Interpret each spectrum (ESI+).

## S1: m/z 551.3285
51.9154  2; 57.0707  17 <C4H9+>; 59.0611  18; 60.0129  2; 68.9203  3; 73.0812  3; 88.1129  5; 91.9279  9; 91.9339  7; 97.8533  3; 102.1283  4; 103.1315  3; 127.8716  3; 251.0472  5 <C12H12O4P+>; 327.0784  82 <C18H16O4P+>; 328.0813  11; 357.3094  4; 383.1411  55 <C22H24O4P+ (loss of C12H24)>; 401.9185  3; 439.2044  100 <C26H32O4P+ (loss of C8H16)>; 440.2044  7; 495.2660  66 <C30H40O4P+ (loss of C4H8)>; 496.2691  11; 551.3311  27 <precursor>
ID: [M+H]+ of C34H47O4P; best candidate, uncertain: bis(2,4-ditert-butylphenyl) phenyl phosphate, CC(C)(C)c1ccc(OP(=O)(Oc2ccccc2)Oc2ccc(C(C)(C)C)cc2C(C)(C)C)c(C(C)(C)C)c1. Observed at 9.4 min.
Ranked candidates for C34H47O4P [M+H]+: bis(2,4-ditert-butylphenyl) phenyl phosphate, CC(C)(C)c1ccc(OP(=O)(Oc2ccccc2)Oc2ccc(C(C)(C)C)cc2C(C)(C)C)c(C(C)(C)C)c1 68%; none of these 32%

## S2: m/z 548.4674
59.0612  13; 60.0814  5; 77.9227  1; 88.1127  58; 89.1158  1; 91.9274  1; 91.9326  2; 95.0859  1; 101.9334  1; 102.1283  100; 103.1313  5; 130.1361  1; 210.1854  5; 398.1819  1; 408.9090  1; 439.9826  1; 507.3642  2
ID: Low-mass fragments fit 102.1283 C6H16N+, 88.1127 C5H14N+. Ranked ion formulas (unconfirmed): C34H62NO4+, score 0.62. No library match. Observed at 9.5 min.

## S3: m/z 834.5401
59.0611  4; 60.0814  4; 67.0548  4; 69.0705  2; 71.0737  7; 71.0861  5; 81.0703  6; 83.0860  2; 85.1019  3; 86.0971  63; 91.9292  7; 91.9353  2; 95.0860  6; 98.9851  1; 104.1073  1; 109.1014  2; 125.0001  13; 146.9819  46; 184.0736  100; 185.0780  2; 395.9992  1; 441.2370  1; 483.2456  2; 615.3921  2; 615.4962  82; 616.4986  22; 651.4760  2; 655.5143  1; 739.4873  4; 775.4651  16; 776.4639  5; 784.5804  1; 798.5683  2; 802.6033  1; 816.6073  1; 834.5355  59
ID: Low-mass fragments fit 95.0860 C7H11+, 86.0971 C5H12N+, 81.0703 C6H9+. Formula: undetermined. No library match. Observed at 9.6 min.

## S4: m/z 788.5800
59.0613  8; 60.0815  2; 73.0292  2; 86.0971  16 <C5H12N+>; 88.1123  1; 125.0001  12 <C2H6O4P+>; 184.0737  100; 185.0775  2; 218.1332  1; 673.6348  1; 756.5478  8; 757.5570  4; 788.5820  6 <precursor>
ID: Ion formula probably C43H83NO9P+. Observed at 9.8 min.

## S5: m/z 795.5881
60.0816  4; 71.0736  1; 86.0971  17 <C5H12N+>; 91.9294  3; 104.1076  2; 125.0001  10 <C2H6O4P+>; 184.0737  100; 185.0772  5; 236.1490  2
ID: Likely the lipid PC 33:1;O2 (C41H80NO10P, [M+NH4]+). Observed at 9.8 min.

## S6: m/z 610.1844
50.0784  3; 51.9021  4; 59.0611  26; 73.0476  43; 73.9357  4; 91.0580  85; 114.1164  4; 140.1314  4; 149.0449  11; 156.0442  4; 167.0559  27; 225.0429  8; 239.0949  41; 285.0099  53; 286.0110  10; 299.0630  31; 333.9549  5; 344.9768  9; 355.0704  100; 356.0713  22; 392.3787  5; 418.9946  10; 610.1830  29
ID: Reads as siloxane background ion. Observed at 9.8 min.

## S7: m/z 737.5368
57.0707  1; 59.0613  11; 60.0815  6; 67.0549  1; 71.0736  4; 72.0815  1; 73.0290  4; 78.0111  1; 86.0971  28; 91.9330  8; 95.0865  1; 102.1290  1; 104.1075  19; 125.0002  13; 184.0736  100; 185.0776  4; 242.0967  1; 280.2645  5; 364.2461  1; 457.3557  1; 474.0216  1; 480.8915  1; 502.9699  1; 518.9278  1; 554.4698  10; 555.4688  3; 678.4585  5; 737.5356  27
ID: Low-mass fragments fit 104.1075 C5H14NO+, 86.0971 C5H12N+, 60.0815 C3H10N+, 59.0613 C2H7N2+. Formula: undetermined. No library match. Observed at 9.9 min.

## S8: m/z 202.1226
102.0920  1; 145.0884  1; 173.0838  2; 174.0915  41 <C11H12NO+ (loss of C2H4)>; 175.0950  4; 202.1228  100 <precursor>
ID: [M+H]+ of C13H15NO; best candidate, uncertain: 6-ethoxy-2,4-dimethylquinoline, CCOc1ccc2nc(C)cc(C)c2c1. Class: Quinolines and derivatives. Observed at 9.9 min.
Ranked candidates for C13H15NO [M+H]+: 6-ethoxy-2,4-dimethylquinoline, CCOc1ccc2nc(C)cc(C)c2c1 67%; none of these 33%

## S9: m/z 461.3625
57.0708  67 <C4H9+>; 58.0740  3; 59.0613  83; 71.0863  82 <C5H11+>; 83.0861  3; 85.1019  100 <C6H13+>; 86.1050  4; 90.1258  2; 99.1174  15 <C7H15+>; 141.1647  4; 143.0160  3; 149.0236  85 <C8H5O3+>; 150.0267  4; 153.0546  2; 167.0335  4; 203.9047  2; 425.3393  21; 426.3391  3
ID: Tentatively CC(C)CCCCCCCCOC(=O)c1ccccc1C(=O)OCCCCCCCC(C)C or a related isomer (C29H48O4, [M+H]+). Observed at 10.0 min.
Ranked candidates for C29H48O4 [M+H]+: CC(C)CCCCCCCCOC(=O)c1ccccc1C(=O)OCCCCCCCC(C)C 10%; 1-O-decyl 2-O-undecyl benzene-1,2-dicarboxylate, CCCCCCCCCCCOC(=O)c1ccccc1C(=O)OCCCCCCCCCC 8%; CC(C)CCCCCCCCCCOC(=O)c1ccccc1C(=O)OCCCCCC(C)C 5%; 1-O-decyl 2-O-(9-methyldecyl) benzene-1,2-dicarboxylate, CCCCCCCCCCOC(=O)c1ccccc1C(=O)OCCCCCCCCC(C)C 4%; 2-O-(8-methylnonyl) 1-O-undecyl benzene-1,2-dicarboxylate, CCCCCCCCCCCOC(=O)c1ccccc1C(=O)OCCCCCCCC(C)C 3%; none of these 70%

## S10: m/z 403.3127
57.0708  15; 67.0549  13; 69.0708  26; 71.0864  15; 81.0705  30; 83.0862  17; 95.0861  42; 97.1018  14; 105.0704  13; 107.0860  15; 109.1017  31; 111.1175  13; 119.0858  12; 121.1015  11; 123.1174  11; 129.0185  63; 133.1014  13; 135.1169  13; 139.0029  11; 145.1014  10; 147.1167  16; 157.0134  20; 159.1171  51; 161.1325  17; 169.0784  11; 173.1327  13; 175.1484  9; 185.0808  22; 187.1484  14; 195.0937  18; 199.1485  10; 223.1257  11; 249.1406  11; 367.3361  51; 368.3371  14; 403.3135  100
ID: Losses from the precursor: HCl to 367.3361. Low-mass fragments fit 173.1327 C13H17+, 161.1325 C12H17+, 159.1171 C12H15+, 145.1014 C11H13+, 135.1169 C10H15+, 133.1014 C10H13+, 123.1174 C9H15+, 121.1015 C9H13+, 119.0858 C9H11+, 111.1175 C8H15+, 109.1017 C8H13+, 107.0860 C8H11+, 105.0704 C8H9+, 97.1018 C7H13+, 95.0861 C7H11+, 83.0862 C6H11+, 81.0705 C6H9+, 71.0864 C5H11+, 69.0708 C5H9+, 67.0549 C5H7+, 57.0708 C4H9+. Formula: undetermined. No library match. Observed at 10.0 min.

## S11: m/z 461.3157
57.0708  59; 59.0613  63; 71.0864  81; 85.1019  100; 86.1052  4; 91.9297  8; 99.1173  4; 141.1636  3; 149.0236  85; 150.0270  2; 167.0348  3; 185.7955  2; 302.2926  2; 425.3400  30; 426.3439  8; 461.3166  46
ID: Losses from the precursor: HCl to 425.3400. Low-mass fragments fit 85.1019 C6H13+, 71.0864 C5H11+, 59.0613 C2H7N2+, 57.0708 C4H9+. Ranked ion formulas (unconfirmed): C22H45N4O4S+, score 0.09. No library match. Observed at 10.0 min.

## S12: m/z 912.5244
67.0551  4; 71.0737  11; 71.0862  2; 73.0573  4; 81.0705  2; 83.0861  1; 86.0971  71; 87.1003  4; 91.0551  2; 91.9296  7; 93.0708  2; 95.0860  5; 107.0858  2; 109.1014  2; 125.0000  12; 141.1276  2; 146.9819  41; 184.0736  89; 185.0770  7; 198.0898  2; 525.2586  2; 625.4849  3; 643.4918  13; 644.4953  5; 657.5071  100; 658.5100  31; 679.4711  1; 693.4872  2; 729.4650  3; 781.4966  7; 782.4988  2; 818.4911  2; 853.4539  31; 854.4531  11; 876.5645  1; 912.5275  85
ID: Losses from the precursor: C3H9N to 853.4539. Low-mass fragments fit 86.0971 C5H12N+. Formula: undetermined. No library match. Observed at 10.0 min.

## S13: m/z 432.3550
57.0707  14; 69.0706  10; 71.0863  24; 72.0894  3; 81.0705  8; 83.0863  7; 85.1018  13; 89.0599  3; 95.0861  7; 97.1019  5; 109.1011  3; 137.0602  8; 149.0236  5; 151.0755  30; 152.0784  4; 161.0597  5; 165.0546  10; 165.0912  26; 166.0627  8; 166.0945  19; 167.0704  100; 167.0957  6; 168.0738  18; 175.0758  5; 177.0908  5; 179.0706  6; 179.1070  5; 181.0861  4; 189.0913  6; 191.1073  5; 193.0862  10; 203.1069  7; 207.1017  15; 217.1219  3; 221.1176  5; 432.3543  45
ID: Low-mass fragments fit 95.0861 C7H11+, 85.1018 C6H13+, 83.0863 C6H11+, 81.0705 C6H9+, 71.0863 C5H11+, 69.0706 C5H9+, 57.0707 C4H9+. Formula: undetermined. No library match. Observed at 10.0 min.

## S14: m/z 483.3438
57.0708  60 <C4H9+>; 59.0611  23; 71.0863  63 <C5H11+>; 83.0496  4 <C5H7O+>; 85.1018  43 <C6H13+>; 89.0603  44; 91.9279  3; 91.9329  15; 99.1170  6 <C7H15+>; 101.0604  33 <C5H9O2+>; 111.0445  31 <C6H7O2+>; 113.1331  4 <C8H17+>; 122.0232  4; 129.0552  41 <C6H9O3+>; 133.0861  18; 147.0654  35 <C6H11O4+>; 248.2371  3; 283.1751  28; 283.2252  6; 297.2423  17; 307.9251  4; 483.3458  100 <precursor>
ID: Ion formula probably C24H52O7P+. Possibly formed in the source. Observed at 10.0 min.

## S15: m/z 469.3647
57.0707  5 <C4H9+>; 59.0611  2; 71.0862  8 <C5H11+>; 75.1003  2; 85.1017  4 <C6H13+>; 89.0604  4; 101.0602  2 <C5H9O2+>; 111.0443  5 <C6H7O2+>; 129.0554  3 <C6H9O3+>; 199.0319  2; 208.1862  2; 329.1723  10; 349.2473  2; 469.3704  100 <precursor>
ID: Ion formula probably C31H49O3+. This spectrum alone may not be enough to confirm it. Observed at 10.1 min.

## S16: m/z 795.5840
59.0611  3; 60.0815  3; 86.0971  15 <C5H12N+>; 87.1004  1; 125.0001  11 <C2H6O4P+>; 184.0737  100; 185.0770  5; 198.0897  1; 236.1490  3
ID: Likely the lipid PC 33:1;O2 (C41H80NO10P, [M+NH4]+). Observed at 10.1 min.

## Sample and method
Organism or sample type: Homo sapiens
Instrument: Q-Exactive
Preparation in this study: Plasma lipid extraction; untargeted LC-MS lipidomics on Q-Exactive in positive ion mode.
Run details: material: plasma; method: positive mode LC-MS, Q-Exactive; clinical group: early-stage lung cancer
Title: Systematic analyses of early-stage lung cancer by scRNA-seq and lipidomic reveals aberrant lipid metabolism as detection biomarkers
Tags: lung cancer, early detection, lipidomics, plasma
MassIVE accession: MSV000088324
